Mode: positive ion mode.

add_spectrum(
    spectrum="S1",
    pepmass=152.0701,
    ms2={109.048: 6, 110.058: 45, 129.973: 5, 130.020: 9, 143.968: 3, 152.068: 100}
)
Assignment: Ion formula C8H10NO2+; adduct and structure open. Observed at 0.7 min.

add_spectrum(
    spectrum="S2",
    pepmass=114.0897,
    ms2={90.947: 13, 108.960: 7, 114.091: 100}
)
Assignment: Reads as inorganic or metal-containing ion. This scan alone may not settle the call. Observed at 1.1 min.

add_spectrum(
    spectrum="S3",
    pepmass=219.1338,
    ms2={83.047: 8, 86.097: (60, "C5H12N+"), 113.912: 8, 114.089: (9, "C6H12NO+"), 132.101: (55, "C6H14NO2+ (C3H5NO2 lost)"), 133.109: 15, 148.073: 9, 173.130: 100, 184.090: 18, 201.124: 9, 202.060: 9, 202.108: (18, "C9H16NO4+ (NH3 lost)"), 202.123: 17, 219.134: (52, "C9H19N2O4+ (precursor)")}
)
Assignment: C9H19N2O4+; most likely C9H18N2O4 as [M+H]+. No structure assigned. Class: Carboxylic acids and derivatives. This scan alone may not settle the call. Observed at 0.6 min.
Candidates for C9H18N2O4 [M+H]+, with the chance of each: Serylleucine, CC(C)CC(NC(=O)C(N)CO)C(=O)O (14%); CC(C)CC(NC(=O)C(O)CN)C(=O)O (8%); something else (78%)

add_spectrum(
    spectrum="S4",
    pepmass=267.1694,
    ms2={89.107: 1, 122.037: 3, 137.058: (19, "C8H9O2+"), 138.061: 3, 166.087: (3, "C9H12NO2+"), 179.068: (4, "C10H11O3+ (C4H12N2 lost)"), 250.145: (44, "C14H20NO3+ (NH3 lost)"), 251.145: 7, 267.170: (100, "C14H23N2O3+ (precursor)")}
)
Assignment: [M+H]+ of C14H22N2O3, probably COc1cc(CCC(=O)NCCCCN)ccc1O. Observed at 1.0 min.
Candidates for C14H22N2O3 [M+H]+, with the chance of each: COc1cc(CCC(=O)NCCCCN)ccc1O (70%); something else (30%)

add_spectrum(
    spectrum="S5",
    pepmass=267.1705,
    ms2={115.089: 11, 137.059: (33, "C8H9O2+"), 139.100: 5, 143.083: 5, 147.111: (9, "C6H15N2O2+"), 151.077: 5, 159.091: 6, 204.131: 9, 210.947: 6, 215.085: 6, 230.130: 8, 250.144: (84, "C14H20NO3+ (NH3 lost)"), 251.147: 20, 267.171: (100, "C14H23N2O3+ (precursor)")}
)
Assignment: C14H23N2O3+; most likely C14H22N2O3 as [M+H]+. No structure assigned. Observed at 0.8 min.

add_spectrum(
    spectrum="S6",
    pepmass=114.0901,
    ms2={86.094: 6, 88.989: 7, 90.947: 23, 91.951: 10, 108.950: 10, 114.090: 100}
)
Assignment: Ion formula C6H12NO+; adduct and structure open. This scan alone may not settle the call. Observed at 1.1 min.

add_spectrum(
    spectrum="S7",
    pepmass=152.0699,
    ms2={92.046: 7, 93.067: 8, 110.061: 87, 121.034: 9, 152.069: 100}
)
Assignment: Ion formula C8H10NO2+; adduct and structure open. This scan alone may not settle the call. Observed at 0.7 min.

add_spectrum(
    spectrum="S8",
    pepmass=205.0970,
    ms2={78.996: 7, 91.052: 7, 117.056: 8, 118.063: (27, "C8H8N+ (C3H5NO2 lost)"), 121.101: (7, "C9H13+ (C2N2O2 lost)"), 132.089: 13, 144.077: 7, 146.058: (60, "C9H8NO+ (C2H5NO lost)"), 147.065: 13, 159.075: 7, 166.015: 13, 176.069: (10, "C10H10NO2+ (CH3N lost)"), 188.071: (100, "C11H10NO2+ (NH3 lost)"), 189.074: 8}
)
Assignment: [M+H]+ of C11H12N2O2, probably Tryptophan, NC(Cc1c[nH]c2ccccc12)C(=O)O. Class: Indoles and derivatives. Observed at 0.9 min.
Candidates for C11H12N2O2 [M+H]+, with the chance of each: Tryptophan, NC(Cc1c[nH]c2ccccc12)C(=O)O (80%); something else (20%)

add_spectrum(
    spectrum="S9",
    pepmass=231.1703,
    ms2={86.095: (100, "C5H12N+"), 87.099: 3, 118.084: 5, 185.163: (4, "C10H21N2O+ (CH2O2 lost)"), 187.144: 3, 213.155: 3, 215.137: 3, 231.170: (91, "C11H23N2O3+ (precursor)")}
)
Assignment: Likely ValylIsoleucine, CCC(C)C(NC(=O)C(N)C(C)C)C(=O)O or a close isomer (C11H22N2O3, [M+H]+). Class: Carboxylic acids and derivatives. This scan alone may not settle the call. Observed at 0.7 min.

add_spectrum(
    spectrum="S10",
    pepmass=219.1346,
    ms2={86.096: (39, "C5H12N+"), 90.051: 8, 106.037: 6, 118.081: 6, 119.066: 6, 122.056: 70, 132.101: (100, "C6H14NO2+ (C3H5NO2 lost)"), 173.128: (95, "C8H17N2O2+ (CH2O2 lost)"), 174.117: 8, 200.020: 6, 201.119: 10, 202.092: 7, 202.128: 6, 219.131: (62, "C9H19N2O4+ (precursor)")}
)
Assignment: Tentatively Serylleucine, CC(C)CC(NC(=O)C(N)CO)C(=O)O or a related isomer (C9H18N2O4, [M+H]+). Observed at 0.5 min.
Candidates for C9H18N2O4 [M+H]+, with the chance of each: Serylleucine, CC(C)CC(NC(=O)C(N)CO)C(=O)O (67%); Ser-Ile, CCC(C)C(NC(=O)C(N)CO)C(=O)O (5%); something else (28%)

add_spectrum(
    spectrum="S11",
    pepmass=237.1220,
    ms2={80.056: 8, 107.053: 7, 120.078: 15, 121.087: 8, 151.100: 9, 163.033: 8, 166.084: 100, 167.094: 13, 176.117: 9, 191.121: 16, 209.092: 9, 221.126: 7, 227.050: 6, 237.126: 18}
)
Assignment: Tentative composition C12H17N2O3+. Some main peaks are unassigned, so the spectrum may be mixed. Observed at 0.9 min.

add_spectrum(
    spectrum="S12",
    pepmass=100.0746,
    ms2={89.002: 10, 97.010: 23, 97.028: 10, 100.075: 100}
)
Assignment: Tentative composition C5H10NO+. This scan alone may not settle the call. Observed at 0.7 min.

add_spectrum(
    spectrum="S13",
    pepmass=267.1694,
    ms2={137.058: (14, "C8H9O2+"), 166.087: 1, 179.067: 3, 250.143: (47, "C14H20NO3+ (NH3 lost)"), 251.148: 5, 252.147: 1, 267.170: (100, "C14H23N2O3+ (precursor)")}
)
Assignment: [M+H]+ of C14H22N2O3, probably COc1cc(CCC(=O)NCCCCN)ccc1O. Class: Phenols. Observed at 0.9 min.
Candidates for C14H22N2O3 [M+H]+, with the chance of each: COc1cc(CCC(=O)NCCCCN)ccc1O (71%); something else (29%)

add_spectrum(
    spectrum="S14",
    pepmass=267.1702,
    ms2={137.059: (20, "C8H9O2+"), 166.086: (3, "C9H12NO2+"), 179.071: (5, "C10H11O3+ (C4H12N2 lost)"), 250.142: (51, "C14H20NO3+ (NH3 lost)"), 251.147: 8, 267.170: (100, "C14H23N2O3+ (precursor)")}
)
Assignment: [M+H]+ of C14H22N2O3; best candidate, uncertain: COc1cc(CCC(=O)NCCCCN)ccc1O. Class: Phenols. Observed at 0.9 min.
Candidates for C14H22N2O3 [M+H]+, with the chance of each: COc1cc(CCC(=O)NCCCCN)ccc1O (70%); something else (30%)

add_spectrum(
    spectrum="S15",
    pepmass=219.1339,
    ms2={86.097: (59, "C5H12N+"), 113.064: 7, 122.058: 57, 132.101: (89, "C6H14NO2+ (C3H5NO2 lost)"), 133.105: 7, 140.071: (9, "C7H10NO2+ (C2H9NO2 lost)"), 156.077: 14, 173.127: (100, "C8H17N2O2+ (CH2O2 lost)"), 174.128: 14, 175.123: 8, 200.088: 8, 201.120: (21, "C9H17N2O3+ (H2O lost)"), 202.120: 9, 219.135: (77, "C9H19N2O4+ (precursor)")}
)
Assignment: Tentatively Serylleucine, CC(C)CC(NC(=O)C(N)CO)C(=O)O or a related isomer (C9H18N2O4, [M+H]+). Observed at 0.5 min.
Candidates for C9H18N2O4 [M+H]+, with the chance of each: Serylleucine, CC(C)CC(NC(=O)C(N)CO)C(=O)O (67%); Ser-Ile, CCC(C)C(NC(=O)C(N)CO)C(=O)O (5%); something else (28%)

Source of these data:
Species: Homo sapiens
Instrument: maXis
Run details: method: reverse phase C18, ESI positive, maXis II; clinical group: healthy; extract: methanol-water (1:1); material: feces
Dataset: twin study
